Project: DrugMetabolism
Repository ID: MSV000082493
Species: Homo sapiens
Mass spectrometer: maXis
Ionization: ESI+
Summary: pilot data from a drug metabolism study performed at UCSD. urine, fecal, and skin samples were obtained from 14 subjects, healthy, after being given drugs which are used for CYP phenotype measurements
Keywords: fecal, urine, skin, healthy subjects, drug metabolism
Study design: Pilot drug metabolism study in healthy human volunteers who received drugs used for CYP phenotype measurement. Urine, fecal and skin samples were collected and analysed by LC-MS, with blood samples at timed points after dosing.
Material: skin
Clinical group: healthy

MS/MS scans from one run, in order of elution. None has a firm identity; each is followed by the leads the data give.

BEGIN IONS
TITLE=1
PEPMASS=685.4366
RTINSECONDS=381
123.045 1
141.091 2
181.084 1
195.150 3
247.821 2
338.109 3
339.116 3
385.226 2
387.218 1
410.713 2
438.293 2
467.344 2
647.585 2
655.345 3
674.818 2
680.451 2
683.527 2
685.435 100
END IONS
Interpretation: The ion is C42H63NaO4P+. This ion alone may not settle the call.

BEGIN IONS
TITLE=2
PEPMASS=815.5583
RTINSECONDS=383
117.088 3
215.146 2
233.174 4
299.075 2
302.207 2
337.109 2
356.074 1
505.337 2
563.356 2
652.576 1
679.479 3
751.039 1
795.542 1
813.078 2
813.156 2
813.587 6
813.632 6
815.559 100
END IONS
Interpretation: Best ion formula, uncertain: C46H81NaO8P+. This ion alone may not settle the call.

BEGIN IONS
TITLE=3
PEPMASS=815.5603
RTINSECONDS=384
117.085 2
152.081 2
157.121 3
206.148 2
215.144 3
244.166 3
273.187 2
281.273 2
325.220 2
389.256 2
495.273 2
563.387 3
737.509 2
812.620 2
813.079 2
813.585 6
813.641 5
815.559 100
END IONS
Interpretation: Best ion formula, uncertain: C46H81NaO8P+. This ion alone may not settle the call.

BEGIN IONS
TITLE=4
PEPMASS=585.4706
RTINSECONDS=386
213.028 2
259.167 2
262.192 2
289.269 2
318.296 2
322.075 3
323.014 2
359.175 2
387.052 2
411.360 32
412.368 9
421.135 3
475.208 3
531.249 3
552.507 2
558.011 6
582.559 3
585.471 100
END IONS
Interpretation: The ion is C32H66NaO7+. This ion alone may not settle the call.

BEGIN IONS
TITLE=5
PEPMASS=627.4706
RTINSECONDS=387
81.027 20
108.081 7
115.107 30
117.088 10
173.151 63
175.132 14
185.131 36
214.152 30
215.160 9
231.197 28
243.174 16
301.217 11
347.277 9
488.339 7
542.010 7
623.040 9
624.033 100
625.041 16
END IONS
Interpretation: Small ions: 108.081 C7H10N+. No confident formula. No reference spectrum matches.

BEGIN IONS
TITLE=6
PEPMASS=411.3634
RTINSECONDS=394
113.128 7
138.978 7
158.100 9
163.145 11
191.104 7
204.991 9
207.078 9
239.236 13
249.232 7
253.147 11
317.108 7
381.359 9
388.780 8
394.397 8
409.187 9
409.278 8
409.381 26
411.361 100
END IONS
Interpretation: Best ion formula, uncertain: C29H47O+. This scan alone may not settle the call.

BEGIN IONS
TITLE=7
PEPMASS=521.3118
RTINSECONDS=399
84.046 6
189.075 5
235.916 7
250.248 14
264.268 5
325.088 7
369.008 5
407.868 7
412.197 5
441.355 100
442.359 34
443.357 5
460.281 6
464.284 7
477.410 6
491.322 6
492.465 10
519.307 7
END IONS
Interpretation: Losses from the precursor: SO3 to 441.355. Small ions: 84.046 C4H6NO+. No confident formula. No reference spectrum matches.

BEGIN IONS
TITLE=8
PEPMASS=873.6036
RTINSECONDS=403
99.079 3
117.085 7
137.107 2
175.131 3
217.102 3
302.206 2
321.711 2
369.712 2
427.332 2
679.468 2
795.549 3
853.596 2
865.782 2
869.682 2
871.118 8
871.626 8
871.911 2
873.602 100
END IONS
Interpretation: Losses from the precursor: HF to 853.596, C6H6 to 795.549. Small ions: 137.107 C8H13N2+. No confident formula. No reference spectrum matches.

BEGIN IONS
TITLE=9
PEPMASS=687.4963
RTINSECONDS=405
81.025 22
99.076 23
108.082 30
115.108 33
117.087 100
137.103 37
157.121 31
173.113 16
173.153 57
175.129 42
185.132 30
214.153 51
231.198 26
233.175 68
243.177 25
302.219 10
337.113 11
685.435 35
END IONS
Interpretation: Small ions: 108.082 C7H10N+. No confident formula. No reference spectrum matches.

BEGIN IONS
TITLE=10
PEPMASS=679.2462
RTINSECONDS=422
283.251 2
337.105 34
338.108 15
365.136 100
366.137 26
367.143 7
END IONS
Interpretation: No confident formula. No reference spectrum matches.

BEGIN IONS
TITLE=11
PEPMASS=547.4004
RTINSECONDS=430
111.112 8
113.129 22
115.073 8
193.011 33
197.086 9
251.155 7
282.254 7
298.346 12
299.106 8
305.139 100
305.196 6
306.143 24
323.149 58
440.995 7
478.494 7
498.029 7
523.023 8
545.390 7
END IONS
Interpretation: Ion C33H55O6+, likely [M+H]+ of C33H54O6; structure open. Likely class: Benzene and substituted derivatives. Estimated probability 0.82.
Ranked candidates for C33H54O6 [M+H]+: Tris(2-ethylhexyl)trimellitate, CCCCC(CC)COC(=O)c1ccc(C(=O)OCC(CC)CCCC)c(C(=O)OCC(CC)CCCC)c1, p=34%; trioctyl benzene-1,2,4-tricarboxylate, CCCCCCCCOC(=O)c1ccc(C(=O)OCCCCCCCC)c(C(=O)OCCCCCCCC)c1, p=17%; trioctan-2-yl benzene-1,2,4-tricarboxylate, CCCCCCC(C)OC(=O)c1ccc(C(=O)OC(C)CCCCCC)c(C(=O)OC(C)CCCCCC)c1, p=4%; tris(2-methylheptyl) benzene-1,2,4-tricarboxylate, CCCCCC(C)COC(=O)c1ccc(C(=O)OCC(C)CCCCC)c(C(=O)OCC(C)CCCCC)c1, p=4%; other, p=41%
Annotated peaks: 115.073 = C6H11O2+; 193.011 = C9H5O5+; 305.139 = C17H21O5+; 305.196 = C15H29O6+; 323.149 = C17H23O6+

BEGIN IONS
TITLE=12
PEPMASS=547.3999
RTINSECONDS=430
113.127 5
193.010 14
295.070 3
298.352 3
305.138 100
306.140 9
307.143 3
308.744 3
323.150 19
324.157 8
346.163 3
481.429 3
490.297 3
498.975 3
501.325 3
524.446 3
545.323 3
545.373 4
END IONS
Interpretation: [M+H]+ of C33H54O6; a weak lead is Tris(2-ethylhexyl)trimellitate, CCCCC(CC)COC(=O)c1ccc(C(=O)OCC(CC)CCCC)c(C(=O)OCC(CC)CCCC)c1 or something close to it. This scan alone may not settle the call. Estimated probability 0.52.
Ranked candidates for C33H54O6 [M+H]+: Tris(2-ethylhexyl)trimellitate, CCCCC(CC)COC(=O)c1ccc(C(=O)OCC(CC)CCCC)c(C(=O)OCC(CC)CCCC)c1, p=41%; trioctyl benzene-1,2,4-tricarboxylate, CCCCCCCCOC(=O)c1ccc(C(=O)OCCCCCCCC)c(C(=O)OCCCCCCCC)c1, p=19%; tris(2-methylheptyl) benzene-1,2,4-tricarboxylate, CCCCCC(C)COC(=O)c1ccc(C(=O)OCC(C)CCCCC)c(C(=O)OCC(C)CCCCC)c1, p=6%; trioctan-2-yl benzene-1,2,4-tricarboxylate, CCCCCCC(C)OC(=O)c1ccc(C(=O)OC(C)CCCCCC)c(C(=O)OC(C)CCCCCC)c1, p=3%; other, p=31%
Annotated peaks: 193.010 = C9H5O5+; 305.138 = C17H21O5+; 323.150 = C17H23O6+

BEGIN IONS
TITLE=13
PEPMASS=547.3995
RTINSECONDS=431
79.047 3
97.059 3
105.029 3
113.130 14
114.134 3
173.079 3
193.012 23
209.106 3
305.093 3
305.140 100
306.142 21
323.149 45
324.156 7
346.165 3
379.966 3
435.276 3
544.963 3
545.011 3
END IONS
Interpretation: Ion C33H55O6+, likely [M+H]+ of C33H54O6; structure open. Likely class: Benzene and substituted derivatives. Estimated probability 0.94.
Ranked candidates for C33H54O6 [M+H]+: Tris(2-ethylhexyl)trimellitate, CCCCC(CC)COC(=O)c1ccc(C(=O)OCC(CC)CCCC)c(C(=O)OCC(CC)CCCC)c1, p=30%; trioctyl benzene-1,2,4-tricarboxylate, CCCCCCCCOC(=O)c1ccc(C(=O)OCCCCCCCC)c(C(=O)OCCCCCCCC)c1, p=14%; tris(6-methylheptyl) benzene-1,2,4-tricarboxylate, CC(C)CCCCCOC(=O)c1ccc(C(=O)OCCCCCC(C)C)c(C(=O)OCCCCCC(C)C)c1, p=9%; trioctan-2-yl benzene-1,2,4-tricarboxylate, CCCCCCC(C)OC(=O)c1ccc(C(=O)OC(C)CCCCCC)c(C(=O)OC(C)CCCCCC)c1, p=4%; other, p=43%
Annotated peaks: 193.012 = C9H5O5+; 305.140 = C17H21O5+; 323.149 = C17H23O6+

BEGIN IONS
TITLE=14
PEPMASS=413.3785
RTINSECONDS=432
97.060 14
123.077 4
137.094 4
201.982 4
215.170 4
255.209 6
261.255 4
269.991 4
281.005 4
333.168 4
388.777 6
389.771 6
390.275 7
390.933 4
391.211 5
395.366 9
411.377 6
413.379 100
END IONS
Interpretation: Best ion formula, uncertain: C29H49O+. This scan alone may not settle the call.

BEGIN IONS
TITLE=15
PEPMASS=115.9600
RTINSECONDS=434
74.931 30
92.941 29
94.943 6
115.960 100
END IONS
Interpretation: Reads as inorganic or metal-containing ion. This scan alone may not settle the call. Estimated probability 0.78.

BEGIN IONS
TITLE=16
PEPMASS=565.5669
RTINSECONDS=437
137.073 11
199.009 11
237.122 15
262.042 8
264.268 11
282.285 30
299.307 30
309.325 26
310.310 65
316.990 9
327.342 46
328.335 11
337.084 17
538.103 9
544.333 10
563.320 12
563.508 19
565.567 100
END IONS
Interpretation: Best ion formula, uncertain: C36H73N2O2+.

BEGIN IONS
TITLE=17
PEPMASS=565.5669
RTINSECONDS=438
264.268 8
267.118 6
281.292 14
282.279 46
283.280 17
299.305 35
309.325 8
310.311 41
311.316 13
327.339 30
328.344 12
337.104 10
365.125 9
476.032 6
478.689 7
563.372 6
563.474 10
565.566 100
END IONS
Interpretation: Best ion formula, uncertain: C36H73N2O2+. Estimated probability 0.57.
Ranked candidates for C36H72N2O2 [M+H]+: N-[2-(hexadecanoylamino)ethyl]octadecanamide, CCCCCCCCCCCCCCCCCC(=O)NCCNC(=O)CCCCCCCCCCCCCCC, p=39%; N-[4-(hexadecanoylamino)butyl]hexadecanamide, CCCCCCCCCCCCCCCC(=O)NCCCCNC(=O)CCCCCCCCCCCCCCC, p=5%; other, p=56%
Annotated peaks: 264.268 = C18H34N+; 281.292 = C18H37N2+; 282.279 = C18H36NO+; 299.305 = C18H39N2O+; 309.325 = C20H41N2+; 310.311 = C20H40NO+; 327.339 = C20H43N2O+; 565.566 = C36H73N2O2+ (precursor)

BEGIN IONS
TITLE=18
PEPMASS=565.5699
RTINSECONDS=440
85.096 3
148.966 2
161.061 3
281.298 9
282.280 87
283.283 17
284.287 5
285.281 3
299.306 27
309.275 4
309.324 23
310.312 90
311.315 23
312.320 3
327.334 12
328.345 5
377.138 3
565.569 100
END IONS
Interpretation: [M+H]+ of C36H72N2O2; probably N-[2-(hexadecanoylamino)ethyl]octadecanamide, CCCCCCCCCCCCCCCCCC(=O)NCCNC(=O)CCCCCCCCCCCCCCC or a near isomer. Estimated probability 0.72.
Ranked candidates for C36H72N2O2 [M+H]+: N-[2-(hexadecanoylamino)ethyl]octadecanamide, CCCCCCCCCCCCCCCCCC(=O)NCCNC(=O)CCCCCCCCCCCCCCC, p=72%; other, p=28%
Annotated peaks: 282.280 = C18H36NO+; 299.306 = C18H39N2O+; 309.275 = C20H37O2+; 309.324 = C20H41N2+; 310.312 = C20H40NO+; 327.334 = C20H43N2O+; 565.569 = C36H73N2O2+ (precursor)

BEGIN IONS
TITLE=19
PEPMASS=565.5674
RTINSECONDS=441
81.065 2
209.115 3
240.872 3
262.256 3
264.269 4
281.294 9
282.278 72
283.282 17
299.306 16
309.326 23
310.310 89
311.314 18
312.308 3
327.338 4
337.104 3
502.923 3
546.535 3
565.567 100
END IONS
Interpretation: [M+H]+ of C36H72N2O2; probably N-[2-(hexadecanoylamino)ethyl]octadecanamide, CCCCCCCCCCCCCCCCCC(=O)NCCNC(=O)CCCCCCCCCCCCCCC or a near isomer. Estimated probability 0.71.
Ranked candidates for C36H72N2O2 [M+H]+: N-[2-(hexadecanoylamino)ethyl]octadecanamide, CCCCCCCCCCCCCCCCCC(=O)NCCNC(=O)CCCCCCCCCCCCCCC, p=71%; other, p=29%
Annotated peaks: 264.269 = C18H34N+; 281.294 = C18H37N2+; 282.278 = C18H36NO+; 299.306 = C18H39N2O+; 309.326 = C20H41N2+; 310.310 = C20H40NO+; 327.338 = C20H43N2O+; 565.567 = C36H73N2O2+ (precursor)

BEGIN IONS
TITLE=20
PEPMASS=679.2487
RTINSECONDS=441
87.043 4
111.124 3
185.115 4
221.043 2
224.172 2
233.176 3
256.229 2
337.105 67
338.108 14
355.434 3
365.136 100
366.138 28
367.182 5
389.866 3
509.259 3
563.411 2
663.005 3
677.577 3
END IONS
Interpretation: No confident formula. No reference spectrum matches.

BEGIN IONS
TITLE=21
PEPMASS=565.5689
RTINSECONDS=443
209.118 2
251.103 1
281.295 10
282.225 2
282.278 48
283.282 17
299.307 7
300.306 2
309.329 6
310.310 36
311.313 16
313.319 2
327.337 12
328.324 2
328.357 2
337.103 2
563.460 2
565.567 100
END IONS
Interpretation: [M+H]+ of C36H72N2O2; probably N-[2-(hexadecanoylamino)ethyl]octadecanamide, CCCCCCCCCCCCCCCCCC(=O)NCCNC(=O)CCCCCCCCCCCCCCC or a near isomer. Estimated probability 0.71.
Ranked candidates for C36H72N2O2 [M+H]+: N-[2-(hexadecanoylamino)ethyl]octadecanamide, CCCCCCCCCCCCCCCCCC(=O)NCCNC(=O)CCCCCCCCCCCCCCC, p=71%; other, p=29%
Annotated peaks: 281.295 = C18H37N2+; 282.278 = C18H36NO+; 299.307 = C18H39N2O+; 310.310 = C20H40NO+; 327.337 = C20H43N2O+; 328.357 = C21H46NO+; 565.567 = C36H73N2O2+ (precursor)

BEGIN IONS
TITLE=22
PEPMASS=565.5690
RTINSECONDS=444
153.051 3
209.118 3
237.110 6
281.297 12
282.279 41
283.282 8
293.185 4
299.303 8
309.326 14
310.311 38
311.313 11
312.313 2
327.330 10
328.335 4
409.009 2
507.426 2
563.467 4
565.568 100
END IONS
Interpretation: [M+H]+ of C36H72N2O2; probably N-[2-(hexadecanoylamino)ethyl]octadecanamide, CCCCCCCCCCCCCCCCCC(=O)NCCNC(=O)CCCCCCCCCCCCCCC or a near isomer. Likely class: Fatty Acyls. This scan alone may not settle the call. Estimated probability 0.74.
Ranked candidates for C36H72N2O2 [M+H]+: N-[2-(hexadecanoylamino)ethyl]octadecanamide, CCCCCCCCCCCCCCCCCC(=O)NCCNC(=O)CCCCCCCCCCCCCCC, p=74%; other, p=26%
Annotated peaks: 282.279 = C18H36NO+; 299.303 = C18H39N2O+; 309.326 = C20H41N2+; 310.311 = C20H40NO+; 565.568 = C36H73N2O2+ (precursor)

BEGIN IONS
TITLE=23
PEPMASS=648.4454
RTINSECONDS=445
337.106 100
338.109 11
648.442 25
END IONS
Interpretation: Formula candidates: C37H62NO8+ (score 0.29, explains 79%). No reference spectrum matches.

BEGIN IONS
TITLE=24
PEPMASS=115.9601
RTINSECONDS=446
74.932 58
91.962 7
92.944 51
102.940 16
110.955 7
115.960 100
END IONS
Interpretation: Reads as inorganic or metal-containing ion. Estimated probability 0.80.

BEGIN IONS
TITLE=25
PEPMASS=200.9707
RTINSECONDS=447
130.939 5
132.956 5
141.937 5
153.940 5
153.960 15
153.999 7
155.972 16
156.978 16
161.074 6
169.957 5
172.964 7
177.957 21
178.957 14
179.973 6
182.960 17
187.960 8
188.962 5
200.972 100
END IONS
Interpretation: Reads as inorganic or metal-containing ion. This scan alone may not settle the call. Estimated probability 0.76.
